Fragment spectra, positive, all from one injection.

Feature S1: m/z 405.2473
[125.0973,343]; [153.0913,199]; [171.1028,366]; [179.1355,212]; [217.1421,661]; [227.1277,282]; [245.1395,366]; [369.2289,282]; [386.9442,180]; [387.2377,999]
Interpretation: Best ion formula, uncertain: C21H35F2O5+. This scan alone may not settle the call. Observed at 4.3 min.

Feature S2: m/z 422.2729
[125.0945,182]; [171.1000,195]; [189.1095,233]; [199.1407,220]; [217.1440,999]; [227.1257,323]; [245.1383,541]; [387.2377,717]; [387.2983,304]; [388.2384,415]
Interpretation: Best ion formula, uncertain: C21H38F2NO5+. This scan alone may not settle the call. Observed at 4.3 min.

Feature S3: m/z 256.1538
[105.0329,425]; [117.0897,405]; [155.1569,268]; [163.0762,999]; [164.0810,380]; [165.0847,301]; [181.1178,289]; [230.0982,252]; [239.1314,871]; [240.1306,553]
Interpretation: Best ion formula, uncertain: C13H22NO4+. This scan alone may not settle the call. Some main peaks are unassigned, so the spectrum may be mixed. Observed at 4.3 min.

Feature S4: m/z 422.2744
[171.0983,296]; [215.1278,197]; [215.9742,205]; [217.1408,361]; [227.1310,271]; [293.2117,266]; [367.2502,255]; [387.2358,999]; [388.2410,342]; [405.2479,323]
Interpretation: Best ion formula, uncertain: C21H38F2NO5+. This scan alone may not settle the call. Estimated probability 0.71. Observed at 4.3 min.
Peaks:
  171.0983: C10H13F2+
  215.1278: C11H19O4+
  217.1408: C12H19F2O+
  387.2358: C21H33F2O4+ (H2O + NH3 lost)
  405.2479: C21H35F2O5+ (NH3 lost)

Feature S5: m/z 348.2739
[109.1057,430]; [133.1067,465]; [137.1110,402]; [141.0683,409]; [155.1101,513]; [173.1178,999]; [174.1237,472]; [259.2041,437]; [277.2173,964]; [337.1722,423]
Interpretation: Best ion formula, uncertain: C18H38NO5+. Some main peaks are unassigned, so the spectrum may be mixed. Observed at 4.3 min.

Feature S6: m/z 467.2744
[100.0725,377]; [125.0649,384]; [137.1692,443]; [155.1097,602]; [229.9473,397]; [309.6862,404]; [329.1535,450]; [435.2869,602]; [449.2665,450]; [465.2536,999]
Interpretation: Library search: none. Formula: undetermined. Observed at 4.3 min.

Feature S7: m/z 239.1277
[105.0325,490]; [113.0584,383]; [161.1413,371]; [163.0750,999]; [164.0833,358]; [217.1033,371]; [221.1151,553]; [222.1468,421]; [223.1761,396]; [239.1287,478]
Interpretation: Best ion formula, uncertain: C13H19O4+. Observed at 4.4 min.

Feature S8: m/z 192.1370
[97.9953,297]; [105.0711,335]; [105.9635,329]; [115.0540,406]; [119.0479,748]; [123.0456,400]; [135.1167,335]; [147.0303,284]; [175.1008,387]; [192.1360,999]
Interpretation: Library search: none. Formula: undetermined. Low-mass fragments fit 135.1167 C10H15+. Observed at 4.4 min.

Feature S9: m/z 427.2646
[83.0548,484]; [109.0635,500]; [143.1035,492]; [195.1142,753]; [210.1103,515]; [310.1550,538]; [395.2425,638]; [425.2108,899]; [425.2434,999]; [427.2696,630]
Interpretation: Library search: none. Formula: undetermined. Observed at 4.4 min.

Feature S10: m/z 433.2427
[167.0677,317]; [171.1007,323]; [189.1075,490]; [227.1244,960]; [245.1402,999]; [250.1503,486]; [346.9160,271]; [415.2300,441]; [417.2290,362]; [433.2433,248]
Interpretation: Composition C21H37O9+; not identified further. This scan alone may not settle the call. Some main peaks are unassigned, so the spectrum may be mixed. Observed at 4.4 min.

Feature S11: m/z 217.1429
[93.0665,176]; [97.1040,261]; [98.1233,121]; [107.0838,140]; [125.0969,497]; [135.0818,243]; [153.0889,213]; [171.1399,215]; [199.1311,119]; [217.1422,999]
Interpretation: Composition C11H21O4+; not identified further. This scan alone may not settle the call. Observed at 4.4 min.

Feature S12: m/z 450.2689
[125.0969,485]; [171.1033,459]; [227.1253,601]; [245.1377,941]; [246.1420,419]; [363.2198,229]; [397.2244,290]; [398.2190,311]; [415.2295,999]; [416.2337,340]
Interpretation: Composition C21H40NO9+; not identified further. Likely class: Glycerolipids. This scan alone may not settle the call. Estimated probability 0.98. Observed at 4.4 min.
Peaks:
  125.0969: C8H13O+
  245.1377: C12H21O5+
  397.2244: C21H33O7+ (2 H2O + NH3 lost)
  398.2190: C20H32NO7+ (CH8O2 lost)
  415.2295: C21H35O8+ (H2O + NH3 lost)

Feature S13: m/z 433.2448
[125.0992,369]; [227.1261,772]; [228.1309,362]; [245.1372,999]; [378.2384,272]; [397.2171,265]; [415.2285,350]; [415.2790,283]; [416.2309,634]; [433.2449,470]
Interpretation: Best ion formula, uncertain: C21H37O9+. This scan alone may not settle the call. Some main peaks are unassigned, so the spectrum may be mixed. Observed at 4.4 min.

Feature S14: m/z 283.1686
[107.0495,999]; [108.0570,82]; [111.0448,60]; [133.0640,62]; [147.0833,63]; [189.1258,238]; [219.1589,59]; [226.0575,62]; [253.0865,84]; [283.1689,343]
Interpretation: Best ion formula, uncertain: C19H23O2+. This scan alone may not settle the call. Estimated probability 0.88. Observed at 4.5 min.
Peaks:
  107.0495: C7H7O+
  111.0448: C6H7O2+
  133.0640: C9H9O+
  189.1258: C13H17O+ (C6H6O lost)
  283.1689: precursor

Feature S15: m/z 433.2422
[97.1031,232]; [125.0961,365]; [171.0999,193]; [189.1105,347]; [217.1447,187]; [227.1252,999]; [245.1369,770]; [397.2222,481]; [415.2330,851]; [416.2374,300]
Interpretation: Composition C21H37O9+; not identified further. Likely class: Glycerolipids. Estimated probability 0.98. Observed at 4.5 min.
Peaks:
  125.0961: C8H13O+
  171.0999: C9H15O3+
  189.1105: C9H17O4+
  217.1447: C11H21O4+
  245.1369: C12H21O5+
  397.2222: C21H33O7+ (2 H2O lost)
  415.2330: C21H35O8+ (H2O lost)

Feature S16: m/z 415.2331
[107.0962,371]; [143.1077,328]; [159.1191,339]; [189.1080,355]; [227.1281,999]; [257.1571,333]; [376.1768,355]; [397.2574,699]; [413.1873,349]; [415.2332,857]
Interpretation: Best ion formula, uncertain: C21H35O8+. Possibly formed in the source. Some main peaks are unassigned, so the spectrum may be mixed. Observed at 4.5 min.

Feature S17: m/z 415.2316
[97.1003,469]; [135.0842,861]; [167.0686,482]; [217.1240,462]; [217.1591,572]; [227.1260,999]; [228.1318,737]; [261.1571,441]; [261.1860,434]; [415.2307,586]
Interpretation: Best ion formula, uncertain: C21H35O8+. Another ion of the same compound would help confirm this. Some main peaks are unassigned, so the spectrum may be mixed. Observed at 4.5 min.

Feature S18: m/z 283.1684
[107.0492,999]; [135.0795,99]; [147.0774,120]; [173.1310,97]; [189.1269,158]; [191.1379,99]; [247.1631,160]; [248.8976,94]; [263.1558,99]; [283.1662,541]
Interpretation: Best ion formula, uncertain: C19H23O2+. Estimated probability 0.59. Observed at 4.5 min.
Peaks:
  107.0492: C7H7O+
  135.0795: C9H11O+
  173.1310: C13H17+
  189.1269: C13H17O+ (C6H6O lost)
  283.1662: precursor

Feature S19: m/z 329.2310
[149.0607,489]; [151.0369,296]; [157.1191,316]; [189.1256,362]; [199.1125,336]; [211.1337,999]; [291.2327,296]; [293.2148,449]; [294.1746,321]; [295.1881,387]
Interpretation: Best ion formula, uncertain: C18H33O5+. This scan alone may not settle the call. Some main peaks are unassigned, so the spectrum may be mixed. Observed at 4.6 min.

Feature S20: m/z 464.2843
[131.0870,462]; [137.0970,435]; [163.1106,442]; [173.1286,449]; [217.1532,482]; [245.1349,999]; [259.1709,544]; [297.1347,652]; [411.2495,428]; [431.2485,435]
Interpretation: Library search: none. Formula: undetermined. Low-mass fragments fit 137.0970 C9H13O+. Observed at 4.7 min.

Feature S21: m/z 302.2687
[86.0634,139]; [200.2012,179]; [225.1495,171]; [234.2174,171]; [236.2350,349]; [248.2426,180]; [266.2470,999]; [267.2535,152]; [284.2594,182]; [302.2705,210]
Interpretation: Best ion formula, uncertain: C17H36NO3+. Estimated probability 0.80. Observed at 4.7 min.
Peaks:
  200.2012: C12H26NO+
  236.2350: C16H30N+ (CH6O3 lost)
  266.2470: C17H32NO+ (2 H2O lost)
  284.2594: C17H34NO2+ (H2O lost)
  302.2705: precursor

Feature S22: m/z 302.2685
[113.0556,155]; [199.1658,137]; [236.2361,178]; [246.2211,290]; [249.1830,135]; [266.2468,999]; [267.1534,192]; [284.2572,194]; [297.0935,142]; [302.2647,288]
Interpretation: Best ion formula, uncertain: C17H36NO3+. Observed at 4.7 min.

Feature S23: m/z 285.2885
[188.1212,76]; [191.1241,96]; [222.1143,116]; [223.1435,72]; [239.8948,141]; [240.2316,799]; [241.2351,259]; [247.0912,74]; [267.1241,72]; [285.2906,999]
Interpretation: C17H37N2O+; most likely C17H36N2O as [M+H]+. No structure assigned. This scan alone may not settle the call. Estimated probability 0.89. Observed at 4.8 min.
Structure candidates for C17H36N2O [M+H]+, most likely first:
  N-[2-(dimethylamino)ethyl]tridecanamide, CCCCCCCCCCCCC(=O)NCCN(C)C (11%)
  N-[3-(Dimethylamino)propyl]dodecanamide, CCCCCCCCCCCC(=O)NCCCN(C)C (7%)
  N-[3-(ethylamino)propyl]dodecanamide, CCCCCCCCCCCC(=O)NCCCNCC (6%)
  N-[2-(ethylamino)ethyl]tridecanamide, CCCCCCCCCCCCC(=O)NCCNCC (3%)
  not listed (73%)
Peaks:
  240.2316: C15H30NO+ (C2H7N lost)
  285.2906: precursor

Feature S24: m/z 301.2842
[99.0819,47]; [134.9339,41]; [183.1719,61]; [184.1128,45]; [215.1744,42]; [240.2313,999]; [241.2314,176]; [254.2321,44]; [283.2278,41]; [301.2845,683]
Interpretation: C17H37N2O2+; most likely C17H36N2O2 as [M+H]+. No structure assigned. This scan alone may not settle the call. Estimated probability 0.78. Observed at 4.8 min.
Structure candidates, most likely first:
  lauramidopropyl dimethylamine oxide, CCCCCCCCCCCC(=O)NCCC[N+](C)(C)[O-] as [M+H]+ (23%)
  N-[3-(2-aminoethoxy)propyl]dodecanamide, CCCCCCCCCCCC(=O)NCCCOCCN as [M+H]+ (6%)
  3-(dodecanoylamino)propyl-hydroxy-dimethylazanium, CCCCCCCCCCCC(=O)NCCC[N+](C)(C)O as [M]+ (5%)
  N-[3-(1-hydroxyethylamino)propyl]dodecanamide, CCCCCCCCCCCC(=O)NCCCNC(C)O as [M+H]+ (4%)
  N-[3-(2-hydroxyethylamino)propyl]dodecanamide, CCCCCCCCCCCC(=O)NCCCNCCO as [M+H]+ (4%)
  not listed (58%)
Peaks:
  215.1744: C11H23N2O2+ (C6H14 lost)
  240.2313: C15H30NO+ (C2H7NO lost)
  301.2845: precursor

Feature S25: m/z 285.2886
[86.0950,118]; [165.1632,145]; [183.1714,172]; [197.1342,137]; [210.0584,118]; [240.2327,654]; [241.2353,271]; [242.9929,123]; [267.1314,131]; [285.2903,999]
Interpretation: Composition C17H37N2O+; not identified further. This scan alone may not settle the call. Observed at 4.9 min.

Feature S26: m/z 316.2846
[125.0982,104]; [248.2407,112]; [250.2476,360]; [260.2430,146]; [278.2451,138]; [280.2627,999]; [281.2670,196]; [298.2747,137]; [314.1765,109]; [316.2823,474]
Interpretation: Best ion formula, uncertain: C18H38NO3+. Observed at 4.9 min.

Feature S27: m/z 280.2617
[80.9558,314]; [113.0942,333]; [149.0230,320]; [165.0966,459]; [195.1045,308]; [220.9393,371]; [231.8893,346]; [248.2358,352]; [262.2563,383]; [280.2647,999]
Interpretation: Best ion formula, uncertain: C18H34NO+. This scan alone may not settle the call. Some main peaks are unassigned, so the spectrum may be mixed. Observed at 5.0 min.

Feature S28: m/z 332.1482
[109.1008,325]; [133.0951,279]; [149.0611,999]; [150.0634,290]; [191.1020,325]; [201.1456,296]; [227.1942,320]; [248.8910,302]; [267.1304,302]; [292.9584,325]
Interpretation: Best ion formula, uncertain: C18H22NO5+. This scan alone may not settle the call. Some main peaks are unassigned, so the spectrum may be mixed. Observed at 5.0 min.

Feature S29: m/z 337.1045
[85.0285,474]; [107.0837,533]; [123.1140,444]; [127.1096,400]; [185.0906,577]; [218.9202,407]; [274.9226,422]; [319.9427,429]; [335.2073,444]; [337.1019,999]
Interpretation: Best ion formula, uncertain: C18H18NaO5+. Another ion of the same compound would help confirm this. Some main peaks are unassigned, so the spectrum may be mixed. Observed at 5.1 min.

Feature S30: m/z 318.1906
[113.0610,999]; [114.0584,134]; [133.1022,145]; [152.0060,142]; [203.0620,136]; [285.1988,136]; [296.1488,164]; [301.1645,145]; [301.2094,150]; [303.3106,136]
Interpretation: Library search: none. Ranked ion formulas (unconfirmed): C15H28NO6+, score 0.29. Precursor loses NH3 to 301.1645. Low-mass fragments fit 113.0610 C6H9O2+. Observed at 5.1 min.

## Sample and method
Sample origin: Homo sapiens
Acquired on: maXis
Study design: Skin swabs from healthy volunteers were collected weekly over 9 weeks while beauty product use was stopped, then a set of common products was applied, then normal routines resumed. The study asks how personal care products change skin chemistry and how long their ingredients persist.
Method: C18 positive ESI, maXis Q-TOF
Time: week 9
Material: skin swab, Foot
Treatment: personal products resumed
Clinical group: healthy
Study: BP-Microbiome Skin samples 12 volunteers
